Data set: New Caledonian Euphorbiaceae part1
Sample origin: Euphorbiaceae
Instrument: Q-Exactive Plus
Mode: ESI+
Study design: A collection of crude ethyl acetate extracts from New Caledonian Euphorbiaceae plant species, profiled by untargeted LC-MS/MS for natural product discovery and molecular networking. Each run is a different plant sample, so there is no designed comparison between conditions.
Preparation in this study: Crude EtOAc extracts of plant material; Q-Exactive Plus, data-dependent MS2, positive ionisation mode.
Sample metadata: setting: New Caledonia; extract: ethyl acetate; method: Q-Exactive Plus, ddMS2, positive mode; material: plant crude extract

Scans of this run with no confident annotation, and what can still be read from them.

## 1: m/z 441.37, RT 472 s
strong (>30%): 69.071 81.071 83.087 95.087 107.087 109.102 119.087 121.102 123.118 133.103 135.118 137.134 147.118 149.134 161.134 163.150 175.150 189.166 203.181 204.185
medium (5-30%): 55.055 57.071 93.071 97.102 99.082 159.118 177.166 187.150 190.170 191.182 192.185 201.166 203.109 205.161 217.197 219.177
Small ions: 99.082 C6H11O+. No formula scored well. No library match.

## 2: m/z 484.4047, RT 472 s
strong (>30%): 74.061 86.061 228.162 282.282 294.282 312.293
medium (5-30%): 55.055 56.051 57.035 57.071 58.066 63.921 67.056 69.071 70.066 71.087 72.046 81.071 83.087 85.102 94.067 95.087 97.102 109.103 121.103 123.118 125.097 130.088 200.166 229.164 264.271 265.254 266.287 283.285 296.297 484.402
Small ions: 125.097 C8H13O+, 123.118 C9H15+. No formula scored well. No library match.

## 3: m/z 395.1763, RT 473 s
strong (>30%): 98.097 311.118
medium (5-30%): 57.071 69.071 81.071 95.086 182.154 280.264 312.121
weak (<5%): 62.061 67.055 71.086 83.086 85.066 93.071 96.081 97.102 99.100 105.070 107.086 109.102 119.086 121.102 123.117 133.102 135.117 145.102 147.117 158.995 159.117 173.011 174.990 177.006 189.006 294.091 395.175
Small ions: 98.097 C6H12N+, 95.086 C7H11+, 81.071 C6H9+, 69.071 C5H9+, 57.071 C4H9+. No formula scored well. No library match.

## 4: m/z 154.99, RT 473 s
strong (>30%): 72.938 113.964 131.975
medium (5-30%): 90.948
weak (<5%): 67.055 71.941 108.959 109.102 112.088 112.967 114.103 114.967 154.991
Reads as inorganic or metal-containing ion. Confidence 0.80.

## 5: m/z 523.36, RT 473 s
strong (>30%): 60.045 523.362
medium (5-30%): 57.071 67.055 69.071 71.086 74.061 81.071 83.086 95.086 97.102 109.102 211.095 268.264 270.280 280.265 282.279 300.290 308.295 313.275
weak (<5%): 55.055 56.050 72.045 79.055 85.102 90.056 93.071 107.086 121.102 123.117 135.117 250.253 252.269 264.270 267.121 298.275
Small ions: 109.102 C8H13+, 97.102 C7H13+, 95.086 C7H11+, 83.086 C6H11+, 81.071 C6H9+, 74.061 C3H8NO+, 71.086 C5H11+, 69.071 C5H9+, 67.055 C5H7+, 60.045 C2H6NO+, 57.071 C4H9+. No formula scored well. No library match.

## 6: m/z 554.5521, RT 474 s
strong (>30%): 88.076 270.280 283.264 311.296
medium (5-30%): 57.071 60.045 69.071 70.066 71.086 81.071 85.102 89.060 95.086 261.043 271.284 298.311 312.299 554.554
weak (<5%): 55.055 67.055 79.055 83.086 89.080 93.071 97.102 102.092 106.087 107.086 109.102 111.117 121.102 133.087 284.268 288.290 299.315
Small ions: 95.086 C7H11+, 89.060 C4H9O2+, 88.076 C4H10NO+, 85.102 C6H13+, 81.071 C6H9+, 71.086 C5H11+, 70.066 C4H8N+, 69.071 C5H9+, 60.045 C2H6NO+, 57.071 C4H9+. No formula scored well. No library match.

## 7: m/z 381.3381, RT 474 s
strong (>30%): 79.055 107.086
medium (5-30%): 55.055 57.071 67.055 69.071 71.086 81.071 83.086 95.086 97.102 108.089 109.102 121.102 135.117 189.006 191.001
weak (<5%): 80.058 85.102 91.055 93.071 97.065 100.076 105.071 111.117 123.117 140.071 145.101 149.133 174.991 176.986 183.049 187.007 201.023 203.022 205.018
Small ions: 135.117 C10H15+, 109.102 C8H13+, 107.086 C8H11+, 97.102 C7H13+, 95.086 C7H11+, 83.086 C6H11+, 81.071 C6H9+, 79.055 C6H7+, 71.086 C5H11+, 69.071 C5H9+, 67.055 C5H7+, 57.071 C4H9+, 55.055 C4H7+. No formula scored well. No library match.

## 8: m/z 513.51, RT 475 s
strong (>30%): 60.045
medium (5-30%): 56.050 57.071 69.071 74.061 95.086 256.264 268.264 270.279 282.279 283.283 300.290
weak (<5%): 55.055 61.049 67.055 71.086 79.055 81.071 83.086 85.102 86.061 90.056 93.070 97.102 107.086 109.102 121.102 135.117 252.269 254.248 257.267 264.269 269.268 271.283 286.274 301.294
Small ions: 95.086 C7H11+, 74.061 C3H8NO+, 69.071 C5H9+, 60.045 C2H6NO+, 57.071 C4H9+, 56.050 C3H6N+. No formula scored well. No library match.

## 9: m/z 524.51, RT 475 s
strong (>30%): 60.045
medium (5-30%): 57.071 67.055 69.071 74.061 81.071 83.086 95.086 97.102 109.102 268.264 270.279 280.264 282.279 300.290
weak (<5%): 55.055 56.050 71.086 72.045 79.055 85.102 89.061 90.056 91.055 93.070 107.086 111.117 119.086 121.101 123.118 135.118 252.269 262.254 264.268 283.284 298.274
Small ions: 109.102 C8H13+, 97.102 C7H13+, 95.086 C7H11+, 83.086 C6H11+, 81.071 C6H9+, 74.061 C3H8NO+, 69.071 C5H9+, 67.055 C5H7+, 60.045 C2H6NO+, 57.071 C4H9+. No formula scored well. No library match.

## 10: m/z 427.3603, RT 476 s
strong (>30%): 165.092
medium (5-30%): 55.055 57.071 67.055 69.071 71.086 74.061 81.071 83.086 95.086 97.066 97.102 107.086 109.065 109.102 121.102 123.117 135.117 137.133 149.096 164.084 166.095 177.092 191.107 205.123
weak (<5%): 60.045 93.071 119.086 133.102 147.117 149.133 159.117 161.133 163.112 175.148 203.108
Small ions: 137.133 C10H17+, 135.117 C10H15+, 123.117 C9H15+, 109.102 C8H13+, 109.065 C7H9O+, 107.086 C8H11+, 97.102 C7H13+, 97.066 C6H9O+, 95.086 C7H11+, 83.086 C6H11+, 81.071 C6H9+, 74.061 C3H8NO+, 71.086 C5H11+, 69.071 C5H9+, 67.055 C5H7+, 57.071 C4H9+, 55.055 C4H7+. No formula scored well. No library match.

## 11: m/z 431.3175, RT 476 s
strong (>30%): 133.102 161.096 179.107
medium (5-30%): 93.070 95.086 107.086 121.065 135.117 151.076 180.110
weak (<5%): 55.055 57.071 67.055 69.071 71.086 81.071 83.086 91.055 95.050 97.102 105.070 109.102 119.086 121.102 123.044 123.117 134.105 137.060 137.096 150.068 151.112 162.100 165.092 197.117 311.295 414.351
Small ions: 135.117 C10H15+, 133.102 C10H13+, 121.065 C8H9O+, 107.086 C8H11+, 95.086 C7H11+, 93.070 C7H9+. No formula scored well. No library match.

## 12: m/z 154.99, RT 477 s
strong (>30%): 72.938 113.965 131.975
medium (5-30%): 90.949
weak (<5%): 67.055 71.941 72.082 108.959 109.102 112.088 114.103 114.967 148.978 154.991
Reads as inorganic or metal-containing ion. Confidence 0.80.

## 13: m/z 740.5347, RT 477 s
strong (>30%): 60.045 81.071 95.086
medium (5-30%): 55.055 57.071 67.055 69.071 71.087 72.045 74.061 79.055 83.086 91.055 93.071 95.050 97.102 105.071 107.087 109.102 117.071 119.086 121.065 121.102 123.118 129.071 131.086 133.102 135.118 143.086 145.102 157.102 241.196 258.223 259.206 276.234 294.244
Small ions: 157.102 C12H13+, 145.102 C11H13+, 143.086 C11H11+, 135.118 C10H15+, 133.102 C10H13+, 131.086 C10H11+, 129.071 C10H9+, 123.118 C9H15+, 121.065 C8H9O+, 119.086 C9H11+, 117.071 C9H9+, 109.102 C8H13+, 107.087 C8H11+, 105.071 C8H9+, 97.102 C7H13+, 95.086 C7H11+, 95.050 C6H7O+, 93.071 C7H9+, 91.055 C7H7+, 83.086 C6H11+, 81.071 C6H9+, 79.055 C6H7+, 74.061 C3H8NO+. No formula scored well. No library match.

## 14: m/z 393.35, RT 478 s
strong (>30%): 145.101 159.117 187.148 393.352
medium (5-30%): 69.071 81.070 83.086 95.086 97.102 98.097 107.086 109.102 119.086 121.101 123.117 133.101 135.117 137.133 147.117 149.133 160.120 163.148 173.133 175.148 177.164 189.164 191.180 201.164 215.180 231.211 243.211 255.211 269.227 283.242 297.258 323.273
Small ions: 173.133 C13H17+, 163.148 C12H19+, 159.117 C12H15+, 149.133 C11H17+, 147.117 C11H15+, 145.101 C11H13+, 137.133 C10H17+, 135.117 C10H15+, 133.101 C10H13+, 123.117 C9H15+, 119.086 C9H11+, 109.102 C8H13+, 107.086 C8H11+, 98.097 C6H12N+, 97.102 C7H13+, 95.086 C7H11+, 83.086 C6H11+, 81.070 C6H9+, 69.071 C5H9+. No formula scored well. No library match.

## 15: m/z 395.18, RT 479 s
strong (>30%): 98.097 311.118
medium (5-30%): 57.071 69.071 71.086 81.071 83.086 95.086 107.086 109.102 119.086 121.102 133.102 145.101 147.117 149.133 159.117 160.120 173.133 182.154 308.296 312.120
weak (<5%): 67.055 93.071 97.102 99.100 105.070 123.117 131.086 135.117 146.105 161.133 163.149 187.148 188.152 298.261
Small ions: 173.133 C13H17+, 159.117 C12H15+, 149.133 C11H17+, 147.117 C11H15+, 145.101 C11H13+, 133.102 C10H13+, 119.086 C9H11+, 109.102 C8H13+, 107.086 C8H11+, 98.097 C6H12N+, 95.086 C7H11+, 83.086 C6H11+, 81.071 C6H9+, 71.086 C5H11+, 69.071 C5H9+, 57.071 C4H9+. No formula scored well. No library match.

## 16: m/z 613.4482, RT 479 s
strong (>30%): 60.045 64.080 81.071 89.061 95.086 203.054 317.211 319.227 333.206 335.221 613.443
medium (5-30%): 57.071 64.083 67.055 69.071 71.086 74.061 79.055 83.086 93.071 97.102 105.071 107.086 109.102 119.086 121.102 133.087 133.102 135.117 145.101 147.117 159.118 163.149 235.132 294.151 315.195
Small ions: 159.118 C12H15+, 147.117 C11H15+, 145.101 C11H13+, 135.117 C10H15+, 133.102 C10H13+, 133.087 C6H13O3+, 119.086 C9H11+, 109.102 C8H13+, 107.086 C8H11+, 105.071 C8H9+, 97.102 C7H13+, 95.086 C7H11+, 93.071 C7H9+, 89.061 C4H9O2+, 83.086 C6H11+, 81.071 C6H9+, 79.055 C6H7+, 71.086 C5H11+, 69.071 C5H9+, 67.055 C5H7+, 60.045 C2H6NO+, 57.071 C4H9+. No formula scored well. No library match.
